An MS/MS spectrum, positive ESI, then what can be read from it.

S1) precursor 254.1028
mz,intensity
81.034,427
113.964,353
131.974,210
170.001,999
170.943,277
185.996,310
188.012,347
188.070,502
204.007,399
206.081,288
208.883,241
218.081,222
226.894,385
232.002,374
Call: Ion formula probably C12H16NO5+. Much of the strong signal is not assigned to this ion. It comes off at 729 s.

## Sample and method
Mass spectrometer: Q Exactive
Method: C18 RP-UHPLC positive mode, Q Exactive
Run type: blank
Title: SEED Grants - - Urine
